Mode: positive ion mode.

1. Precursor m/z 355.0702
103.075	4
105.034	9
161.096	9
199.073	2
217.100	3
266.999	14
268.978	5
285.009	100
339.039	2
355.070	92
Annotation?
Reads as siloxane background ion. It comes off at 6.7 min.

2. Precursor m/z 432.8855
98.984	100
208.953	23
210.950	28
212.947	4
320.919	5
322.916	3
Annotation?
Reads as inorganic or metal-containing ion. It comes off at 6.8 min.

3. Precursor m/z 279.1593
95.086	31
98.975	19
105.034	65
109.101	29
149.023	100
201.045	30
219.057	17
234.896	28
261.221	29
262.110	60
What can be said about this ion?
C16H23O4+; most likely C16H22O4 as [M+H]+. No structure assigned. Class: Benzene and substituted derivatives. It comes off at 6.8 min.
Assigned peaks: 149.023 C8H5O3+; 109.101 C8H13+; 105.034 C7H5O+; 95.086 C7H11+

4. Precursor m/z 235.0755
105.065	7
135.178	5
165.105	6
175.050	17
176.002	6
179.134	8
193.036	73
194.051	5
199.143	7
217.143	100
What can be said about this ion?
Best ion formula, uncertain: C16H11O2+. A better scan would help confirm this. Much of the strong signal is not assigned to this ion. It comes off at 7.0 min.

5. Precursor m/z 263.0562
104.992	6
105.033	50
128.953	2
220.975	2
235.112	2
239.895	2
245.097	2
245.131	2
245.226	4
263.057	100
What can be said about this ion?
Formula candidates: C14H15OS2+ (41% of fragment height); C13H11O6+ (36% of fragment height). It comes off at 7.3 min.

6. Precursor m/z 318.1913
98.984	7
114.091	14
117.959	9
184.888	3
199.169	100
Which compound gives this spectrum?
Small ions: 114.091 C6H12NO+. Formula candidates: C15H28NO6+ (45% of fragment height). It comes off at 7.4 min.

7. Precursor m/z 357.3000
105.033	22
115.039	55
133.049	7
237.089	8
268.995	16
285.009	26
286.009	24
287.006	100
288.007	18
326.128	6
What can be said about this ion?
C21H41O4+; most likely C21H40O4 as [M+H]+. No structure assigned. It comes off at 7.5 min.

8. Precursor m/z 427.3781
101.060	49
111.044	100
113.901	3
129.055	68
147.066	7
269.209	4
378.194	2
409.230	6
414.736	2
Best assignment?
C26H51O4+; most likely C26H50O4 as [M+H]+. No structure assigned. Class: Fatty Acyls. It comes off at 7.6 min.
Structure candidates for C26H50O4 [M+H]+, most likely first: 0.21 bis(8-methylnonyl) hexanedioate, CC(C)CCCCCCCOC(=O)CCCCC(=O)OCCCCCCCC(C)C; 0.08 didecyl hexanedioate, CCCCCCCCCCOC(=O)CCCCC(=O)OCCCCCCCCCC; 0.03 bis(5-methyl-2-propan-2-ylhexyl) hexanedioate, CC(C)CCC(COC(=O)CCCCC(=O)OCC(CCC(C)C)C(C)C)C(C)C; 0.68 not listed
Assigned peaks: 147.066 C6H11O4+; 129.055 C6H9O3+; 111.044 C6H7O2+; 101.060 C5H9O2+

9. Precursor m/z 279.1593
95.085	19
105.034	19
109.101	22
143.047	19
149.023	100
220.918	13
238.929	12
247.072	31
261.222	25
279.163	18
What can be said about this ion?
C16H23O4+; most likely C16H22O4 as [M+H]+. No structure assigned. Class: Benzene and substituted derivatives. It comes off at 7.7 min.
Structure candidates for C16H22O4 [M+H]+, most likely first: 0.09 Dibutyl phthalate, CCCCOC(=O)c1ccccc1C(=O)OCCCC; 0.04 Octyl hydrogen phthalate, CCCCCCCCOC(=O)c1ccccc1C(=O)O; 0.04 Diisobutyl phthalate, CC(C)COC(=O)c1ccccc1C(=O)OCC(C)C; 0.83 not listed
Assigned peaks: 149.023 C8H5O3+; 109.101 C8H13+; 105.034 C7H5O+; 95.085 C7H11+

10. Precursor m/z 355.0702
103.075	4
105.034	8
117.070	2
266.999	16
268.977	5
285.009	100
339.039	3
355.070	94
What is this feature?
Reads as siloxane background ion. It comes off at 7.8 min.

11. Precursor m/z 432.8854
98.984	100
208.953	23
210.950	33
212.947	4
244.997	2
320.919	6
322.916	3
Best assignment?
Reads as inorganic or metal-containing ion. It comes off at 7.8 min.

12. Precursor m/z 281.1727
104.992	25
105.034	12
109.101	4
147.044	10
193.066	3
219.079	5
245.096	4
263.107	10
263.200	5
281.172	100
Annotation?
Best ion formula, uncertain: C14H26NaO4+. The call may need more than this one scan. It comes off at 8.0 min.

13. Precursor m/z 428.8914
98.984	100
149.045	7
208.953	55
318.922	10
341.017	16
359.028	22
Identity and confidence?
[M+H]+ of C9H15Cl6O4P; probably Tris(1,3-dichloro-2-propyl) phosphate, O=P(OC(CCl)CCl)(OC(CCl)CCl)OC(CCl)CCl or a near isomer. Class: Organic phosphoric acids and derivatives. It comes off at 8.1 min.
Structure candidates for C9H15Cl6O4P [M+H]+, most likely first: 0.40 Tris(1,3-dichloro-2-propyl) phosphate, O=P(OC(CCl)CCl)(OC(CCl)CCl)OC(CCl)CCl; 0.60 not listed
Assigned peaks: 208.953 C3H8Cl2O4P+

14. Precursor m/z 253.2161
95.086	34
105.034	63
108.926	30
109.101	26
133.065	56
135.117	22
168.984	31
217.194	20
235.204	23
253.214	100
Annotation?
Composition C16H29O2+; not identified further. It comes off at 8.2 min.

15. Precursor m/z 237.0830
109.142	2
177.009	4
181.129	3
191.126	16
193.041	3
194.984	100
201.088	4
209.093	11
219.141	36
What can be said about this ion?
Probably not a sample metabolite as such: calcium adduct ion, CaC8H21O3S+. A better scan would help confirm this. It comes off at 8.3 min.

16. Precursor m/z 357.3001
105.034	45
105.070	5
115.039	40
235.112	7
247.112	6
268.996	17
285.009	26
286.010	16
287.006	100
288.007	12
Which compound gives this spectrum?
C21H41O4+; most likely C21H40O4 as [M+H]+. No structure assigned. It comes off at 8.5 min.

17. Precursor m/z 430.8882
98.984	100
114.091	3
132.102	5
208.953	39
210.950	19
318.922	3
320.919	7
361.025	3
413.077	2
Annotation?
Reads as inorganic or metal-containing ion. It comes off at 8.5 min.

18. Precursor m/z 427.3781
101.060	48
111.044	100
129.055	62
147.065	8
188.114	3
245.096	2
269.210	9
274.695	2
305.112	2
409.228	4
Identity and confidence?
C26H51O4+; most likely C26H50O4 as [M+H]+. No structure assigned. Class: Fatty Acyls. It comes off at 8.6 min.
Structure candidates for C26H50O4 [M+H]+, most likely first: 0.21 bis(8-methylnonyl) hexanedioate, CC(C)CCCCCCCOC(=O)CCCCC(=O)OCCCCCCCC(C)C; 0.08 didecyl hexanedioate, CCCCCCCCCCOC(=O)CCCCC(=O)OCCCCCCCCCC; 0.03 bis(5-methyl-2-propan-2-ylhexyl) hexanedioate, CC(C)CCC(COC(=O)CCCCC(=O)OCC(CCC(C)C)C(C)C)C(C)C; 0.68 not listed
Assigned peaks: 269.210 C16H29O3+; 147.065 C6H11O4+; 129.055 C6H9O3+; 111.044 C6H7O2+; 101.060 C5H9O2+

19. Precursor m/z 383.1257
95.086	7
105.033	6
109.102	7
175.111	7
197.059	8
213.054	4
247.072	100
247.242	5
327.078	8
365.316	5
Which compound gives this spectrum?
Best ion formula, uncertain: C23H20NaO4+. A better scan would help confirm this. It comes off at 8.7 min.
Assigned peaks: 247.072 C15H12NaO2+; 213.054 C13H9O3+; 197.059 C13H9O2+; 175.111 C12H15O+; 109.102 C8H13+; 105.033 C7H5O+; 95.086 C7H11+

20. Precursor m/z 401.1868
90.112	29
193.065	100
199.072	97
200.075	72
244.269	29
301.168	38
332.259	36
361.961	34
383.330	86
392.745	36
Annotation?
Best ion formula, uncertain: C25H25N2O3+. A better scan would help confirm this. It comes off at 8.7 min.

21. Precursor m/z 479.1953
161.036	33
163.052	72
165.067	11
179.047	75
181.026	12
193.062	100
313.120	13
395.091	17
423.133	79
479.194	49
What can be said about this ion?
Best ion formula, uncertain: C21H37O8P2+. It comes off at 8.8 min.
Assigned peaks: 479.194 C21H37O8P2+ (precursor); 423.133 C17H29O8P2+ (C4H8 lost); 313.120 C15H22O5P+; 193.062 C7H14O4P+; 181.026 C5H10O5P+; 179.047 C6H12O4P+; 165.067 C6H14O3P+; 163.052 C6H12O3P+; 161.036 C6H10O3P+

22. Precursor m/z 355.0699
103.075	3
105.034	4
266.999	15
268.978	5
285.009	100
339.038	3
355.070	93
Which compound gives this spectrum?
Reads as siloxane background ion. It comes off at 8.9 min.

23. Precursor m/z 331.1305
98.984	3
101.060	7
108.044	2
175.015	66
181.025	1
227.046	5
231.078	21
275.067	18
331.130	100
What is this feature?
Best ion formula, uncertain: C15H24O6P+. It comes off at 8.9 min.
Structure candidates for C15H23O6P [M+H]+, most likely first: 0.15 CCCCOP(=O)(OCC1(CO)COC1)Oc1ccccc1 (in silico); 0.85 not listed
Assigned peaks: 331.130 C15H24O6P+ (precursor); 275.067 C11H16O6P+ (C4H8 lost); 231.078 C10H16O4P+; 227.046 C10H12O4P+; 175.015 C6H8O4P+; 101.060 C5H9O2+; 98.984 H4O4P+

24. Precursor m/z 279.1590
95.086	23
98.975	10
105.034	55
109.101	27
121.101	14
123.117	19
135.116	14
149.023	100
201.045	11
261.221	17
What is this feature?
Tentatively Dibutyl phthalate, CCCCOC(=O)c1ccccc1C(=O)OCCCC or a related isomer (C16H22O4, [M+H]+). Class: Benzene and substituted derivatives. It comes off at 9.0 min.
Assigned peaks: 149.023 C8H5O3+; 135.116 C10H15+; 123.117 C9H15+; 121.101 C9H13+; 109.101 C8H13+; 105.034 C7H5O+; 95.086 C7H11+

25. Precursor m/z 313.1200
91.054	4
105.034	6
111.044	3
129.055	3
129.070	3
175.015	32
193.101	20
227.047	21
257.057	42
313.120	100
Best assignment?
Precursor loses C4H8 to 257.057. Formula candidates: C15H22O5P+ (80% of fragment height); C16H22ClO4+ (90% of fragment height); C20H18NaO2+ (79% of fragment height). The first would be C15H21O5P as [M+H]+. Under C15H22O5P+: fragment formulas: 257.057 C11H14O5P+, 227.047 C10H12O4P+, 175.015 C6H8O4P+, 129.070 C10H9+, 111.044 C6H7O2+, 105.034 C7H5O+, 91.054 C7H7+. It comes off at 9.3 min.

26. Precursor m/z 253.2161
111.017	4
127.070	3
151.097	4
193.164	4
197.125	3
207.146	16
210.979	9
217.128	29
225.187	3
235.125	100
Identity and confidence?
Composition C16H29O2+; not identified further. A better scan would help confirm this. Much of the strong signal is not assigned to this ion. It comes off at 9.4 min.

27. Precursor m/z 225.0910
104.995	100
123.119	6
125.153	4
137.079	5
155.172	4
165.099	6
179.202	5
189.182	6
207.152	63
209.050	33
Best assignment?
Composition C15H13O2+; not identified further. A better scan would help confirm this. Much of the strong signal is not assigned to this ion. It comes off at 9.5 min.

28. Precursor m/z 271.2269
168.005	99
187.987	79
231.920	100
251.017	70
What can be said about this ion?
Best ion formula, uncertain: C16H31O3+. Another ion of the same compound would help confirm this. It comes off at 9.5 min.

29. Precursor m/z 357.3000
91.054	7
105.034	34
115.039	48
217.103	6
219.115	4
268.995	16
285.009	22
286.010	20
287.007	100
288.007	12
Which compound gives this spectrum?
C21H41O4+; most likely C21H40O4 as [M+H]+. No structure assigned. It comes off at 9.6 min.

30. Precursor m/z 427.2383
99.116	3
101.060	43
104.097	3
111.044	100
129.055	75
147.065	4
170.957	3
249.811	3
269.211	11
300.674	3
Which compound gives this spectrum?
Small ions: 129.055 C6H9O3+, 111.044 C6H7O2+, 101.060 C5H9O2+. Formula candidates: C19H41O6P2+ (79% of fragment height). It comes off at 9.8 min.

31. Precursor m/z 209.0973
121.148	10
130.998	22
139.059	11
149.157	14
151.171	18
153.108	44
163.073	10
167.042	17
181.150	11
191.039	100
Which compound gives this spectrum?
Composition C15H13O+; not identified further. A better scan would help confirm this. Much of the strong signal is not assigned to this ion. It comes off at 9.8 min.

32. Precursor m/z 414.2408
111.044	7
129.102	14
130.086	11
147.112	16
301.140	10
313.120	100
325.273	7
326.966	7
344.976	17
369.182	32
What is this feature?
Precursor loses C2H7N to 369.182. Small ions: 147.112 C6H15N2O2+, 130.086 C6H12NO2+, 111.044 C6H7O2+. It comes off at 9.9 min.

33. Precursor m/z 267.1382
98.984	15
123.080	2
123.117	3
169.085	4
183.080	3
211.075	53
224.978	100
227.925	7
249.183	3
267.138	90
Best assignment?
C18H19O2+; most likely C18H18O2 as [M+H]+. No structure assigned. It comes off at 10.0 min.

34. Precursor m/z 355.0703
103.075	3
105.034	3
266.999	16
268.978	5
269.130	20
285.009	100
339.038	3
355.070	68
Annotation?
Reads as siloxane background ion. It comes off at 10.1 min.

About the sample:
Species: Homo sapiens
MS platform: LTQ Orbitrap Velos
Study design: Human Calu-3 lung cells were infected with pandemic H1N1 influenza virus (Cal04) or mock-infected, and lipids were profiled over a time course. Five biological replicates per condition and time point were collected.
Material: cultured lung cells, lipid extract
Strain: Calu-3
Treatment: mock infection
Extract: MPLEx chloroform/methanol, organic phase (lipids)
Time: 0 h
Method: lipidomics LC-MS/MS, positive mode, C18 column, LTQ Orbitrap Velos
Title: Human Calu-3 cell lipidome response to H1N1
